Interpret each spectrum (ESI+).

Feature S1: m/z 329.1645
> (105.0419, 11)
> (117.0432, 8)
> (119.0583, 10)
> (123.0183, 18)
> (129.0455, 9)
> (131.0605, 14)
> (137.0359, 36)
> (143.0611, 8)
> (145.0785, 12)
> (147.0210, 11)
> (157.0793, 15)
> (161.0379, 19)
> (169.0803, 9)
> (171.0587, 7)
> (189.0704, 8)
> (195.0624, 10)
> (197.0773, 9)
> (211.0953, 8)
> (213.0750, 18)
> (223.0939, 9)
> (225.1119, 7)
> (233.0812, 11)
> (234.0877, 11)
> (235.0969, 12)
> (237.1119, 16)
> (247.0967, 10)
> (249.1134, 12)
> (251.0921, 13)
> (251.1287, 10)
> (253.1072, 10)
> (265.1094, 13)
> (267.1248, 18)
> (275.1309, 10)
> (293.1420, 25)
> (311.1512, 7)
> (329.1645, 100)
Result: Probably not a sample metabolite as such: calcium adduct ion, CaC16H28NO2Na+. Retention time: 3.6 min.

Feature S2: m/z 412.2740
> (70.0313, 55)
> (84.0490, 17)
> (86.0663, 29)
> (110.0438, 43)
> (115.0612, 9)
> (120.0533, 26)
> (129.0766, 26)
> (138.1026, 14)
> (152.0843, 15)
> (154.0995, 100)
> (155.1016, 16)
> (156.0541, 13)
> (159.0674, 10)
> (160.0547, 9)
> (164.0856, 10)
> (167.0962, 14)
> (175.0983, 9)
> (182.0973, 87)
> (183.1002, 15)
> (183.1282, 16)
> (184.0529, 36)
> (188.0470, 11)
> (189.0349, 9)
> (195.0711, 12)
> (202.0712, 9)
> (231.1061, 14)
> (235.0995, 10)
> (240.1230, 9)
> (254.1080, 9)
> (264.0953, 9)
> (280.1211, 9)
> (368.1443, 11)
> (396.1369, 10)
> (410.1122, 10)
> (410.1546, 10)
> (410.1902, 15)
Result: Small ions: 138.1026 C7H12N3+. Retention time: 3.8 min.

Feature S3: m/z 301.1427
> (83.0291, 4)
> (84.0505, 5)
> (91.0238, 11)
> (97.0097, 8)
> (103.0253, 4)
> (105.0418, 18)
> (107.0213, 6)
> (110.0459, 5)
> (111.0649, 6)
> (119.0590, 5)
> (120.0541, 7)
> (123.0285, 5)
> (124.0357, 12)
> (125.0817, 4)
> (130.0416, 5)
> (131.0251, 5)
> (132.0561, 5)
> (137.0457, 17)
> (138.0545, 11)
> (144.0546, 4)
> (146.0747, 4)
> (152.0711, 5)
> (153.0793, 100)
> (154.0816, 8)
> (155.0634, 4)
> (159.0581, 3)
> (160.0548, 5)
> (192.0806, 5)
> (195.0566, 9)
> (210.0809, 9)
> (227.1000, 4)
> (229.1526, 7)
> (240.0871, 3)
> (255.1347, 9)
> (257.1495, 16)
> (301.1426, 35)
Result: Small ions: 152.0711 C8H10NO2+, 137.0457 C5H5N4O+. Retention time: 3.9 min.

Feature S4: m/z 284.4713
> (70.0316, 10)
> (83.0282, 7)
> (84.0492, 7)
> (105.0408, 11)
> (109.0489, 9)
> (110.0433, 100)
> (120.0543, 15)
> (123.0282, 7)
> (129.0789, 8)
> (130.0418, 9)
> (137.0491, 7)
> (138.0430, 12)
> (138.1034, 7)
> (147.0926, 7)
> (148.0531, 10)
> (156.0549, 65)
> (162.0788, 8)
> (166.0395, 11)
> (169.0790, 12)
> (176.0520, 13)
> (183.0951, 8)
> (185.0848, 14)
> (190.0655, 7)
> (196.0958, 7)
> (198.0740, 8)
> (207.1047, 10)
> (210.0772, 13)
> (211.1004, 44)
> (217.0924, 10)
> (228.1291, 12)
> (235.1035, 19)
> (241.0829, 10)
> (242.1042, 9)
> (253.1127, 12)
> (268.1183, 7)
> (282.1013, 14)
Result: Not annotated. Retention time: 3.9 min.

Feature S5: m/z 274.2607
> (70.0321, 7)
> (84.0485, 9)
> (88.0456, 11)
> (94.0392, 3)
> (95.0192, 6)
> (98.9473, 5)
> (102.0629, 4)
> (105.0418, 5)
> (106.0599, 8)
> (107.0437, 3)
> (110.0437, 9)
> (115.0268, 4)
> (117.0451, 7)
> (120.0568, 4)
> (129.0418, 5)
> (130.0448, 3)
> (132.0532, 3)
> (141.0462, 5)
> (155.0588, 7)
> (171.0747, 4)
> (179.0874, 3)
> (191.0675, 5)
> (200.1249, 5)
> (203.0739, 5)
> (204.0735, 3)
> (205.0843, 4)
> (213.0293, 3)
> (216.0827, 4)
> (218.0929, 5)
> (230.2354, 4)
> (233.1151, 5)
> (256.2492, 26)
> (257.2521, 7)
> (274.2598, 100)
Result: Neutral losses: H2O to 256.2492. Retention time: 4.2 min.

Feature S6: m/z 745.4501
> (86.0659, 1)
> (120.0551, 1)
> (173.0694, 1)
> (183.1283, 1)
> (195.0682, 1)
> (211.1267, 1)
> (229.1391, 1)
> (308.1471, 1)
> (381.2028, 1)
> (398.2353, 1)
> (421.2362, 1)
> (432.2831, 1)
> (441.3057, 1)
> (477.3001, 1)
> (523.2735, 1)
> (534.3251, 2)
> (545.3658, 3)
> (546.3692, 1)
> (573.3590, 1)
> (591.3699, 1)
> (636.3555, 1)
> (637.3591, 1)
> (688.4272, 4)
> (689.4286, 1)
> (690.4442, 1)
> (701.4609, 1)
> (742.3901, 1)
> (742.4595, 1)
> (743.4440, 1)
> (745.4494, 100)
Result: Neutral losses: CO2 to 701.4609. Retention time: 4.5 min.

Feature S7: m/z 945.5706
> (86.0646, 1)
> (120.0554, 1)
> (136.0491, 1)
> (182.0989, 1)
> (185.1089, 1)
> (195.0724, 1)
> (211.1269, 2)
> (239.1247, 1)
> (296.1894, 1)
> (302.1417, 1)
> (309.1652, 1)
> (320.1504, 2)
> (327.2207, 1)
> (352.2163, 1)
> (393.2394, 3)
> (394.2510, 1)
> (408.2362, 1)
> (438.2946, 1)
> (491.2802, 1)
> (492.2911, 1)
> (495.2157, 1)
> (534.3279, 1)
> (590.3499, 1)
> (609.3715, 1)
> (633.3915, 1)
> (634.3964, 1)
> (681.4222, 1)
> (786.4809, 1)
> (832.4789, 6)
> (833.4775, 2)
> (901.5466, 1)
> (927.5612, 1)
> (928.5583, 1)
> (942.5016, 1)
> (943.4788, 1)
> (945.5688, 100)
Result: Neutral losses: H2O to 927.5612. Retention time: 4.5 min.

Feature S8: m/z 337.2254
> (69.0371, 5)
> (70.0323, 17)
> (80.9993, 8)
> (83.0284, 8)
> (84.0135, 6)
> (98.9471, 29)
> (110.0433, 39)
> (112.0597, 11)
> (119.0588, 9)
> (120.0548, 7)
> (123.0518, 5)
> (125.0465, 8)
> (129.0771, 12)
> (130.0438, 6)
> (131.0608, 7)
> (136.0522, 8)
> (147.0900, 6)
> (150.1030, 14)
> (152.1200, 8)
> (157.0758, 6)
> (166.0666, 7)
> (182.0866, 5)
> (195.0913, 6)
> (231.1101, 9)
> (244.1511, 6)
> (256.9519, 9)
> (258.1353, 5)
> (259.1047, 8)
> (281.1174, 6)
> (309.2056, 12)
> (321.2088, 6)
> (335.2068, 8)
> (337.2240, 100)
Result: Small ions: 157.0758 C10H9N2+, 131.0608 C8H7N2+. Retention time: 4.5 min.

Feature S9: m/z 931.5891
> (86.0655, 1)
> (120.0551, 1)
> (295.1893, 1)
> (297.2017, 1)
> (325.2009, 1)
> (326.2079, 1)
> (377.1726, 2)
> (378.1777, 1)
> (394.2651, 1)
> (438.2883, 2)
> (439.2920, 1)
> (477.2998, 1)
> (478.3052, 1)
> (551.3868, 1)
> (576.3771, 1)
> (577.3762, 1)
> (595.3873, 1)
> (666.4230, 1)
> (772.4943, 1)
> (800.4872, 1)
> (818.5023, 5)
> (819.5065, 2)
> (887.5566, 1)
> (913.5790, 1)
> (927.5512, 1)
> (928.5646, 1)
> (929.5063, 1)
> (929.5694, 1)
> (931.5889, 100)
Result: Neutral losses: H2O to 913.5790. Retention time: 4.6 min.

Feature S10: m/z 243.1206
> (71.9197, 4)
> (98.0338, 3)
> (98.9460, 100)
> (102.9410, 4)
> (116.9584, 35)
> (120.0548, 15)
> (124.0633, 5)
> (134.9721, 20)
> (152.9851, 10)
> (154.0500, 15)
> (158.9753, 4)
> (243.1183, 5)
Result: No confident match or formula. Retention time: 4.9 min.

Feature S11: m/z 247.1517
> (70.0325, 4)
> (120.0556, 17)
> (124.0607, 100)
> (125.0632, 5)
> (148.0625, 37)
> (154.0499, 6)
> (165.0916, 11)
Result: Unassigned. Retention time: 6.3 min.

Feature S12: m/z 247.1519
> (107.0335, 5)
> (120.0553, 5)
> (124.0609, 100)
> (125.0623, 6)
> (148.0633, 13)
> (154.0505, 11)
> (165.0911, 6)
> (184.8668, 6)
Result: Small ions: 107.0335 C3H7O4+. Retention time: 6.3 min.

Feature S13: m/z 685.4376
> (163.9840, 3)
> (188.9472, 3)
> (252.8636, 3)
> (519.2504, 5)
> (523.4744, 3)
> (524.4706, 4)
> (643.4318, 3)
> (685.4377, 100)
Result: The ion is C42H63NaO4P+. Another ion of the same compound would help confirm this. Retention time: 6.4 min.

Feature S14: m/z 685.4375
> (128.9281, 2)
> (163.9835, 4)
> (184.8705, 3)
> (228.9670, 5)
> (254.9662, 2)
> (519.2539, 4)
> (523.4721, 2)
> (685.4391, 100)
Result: The ion is C42H63NaO4P+. Another ion of the same compound would help confirm this. Retention time: 6.5 min.

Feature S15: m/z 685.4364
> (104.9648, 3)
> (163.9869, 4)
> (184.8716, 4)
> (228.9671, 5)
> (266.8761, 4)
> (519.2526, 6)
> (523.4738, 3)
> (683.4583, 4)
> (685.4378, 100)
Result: The ion is C42H63NaO4P+. Another ion of the same compound would help confirm this. Retention time: 6.5 min.

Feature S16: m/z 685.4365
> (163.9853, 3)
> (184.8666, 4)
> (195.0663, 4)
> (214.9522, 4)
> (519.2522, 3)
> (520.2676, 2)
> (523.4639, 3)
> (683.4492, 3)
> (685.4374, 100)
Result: Ion formula probably C42H63NaO4P+. Another ion of the same compound would help confirm this. Retention time: 6.5 min.

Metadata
Organism or sample type: Paenibacillus
MS platform: impact HD
Study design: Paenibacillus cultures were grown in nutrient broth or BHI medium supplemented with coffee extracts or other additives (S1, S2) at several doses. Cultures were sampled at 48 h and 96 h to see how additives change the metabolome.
Time: 48 h
Treatment: coffee extract
Material: bacterial culture extract
Medium: Nutrient Broth
Project: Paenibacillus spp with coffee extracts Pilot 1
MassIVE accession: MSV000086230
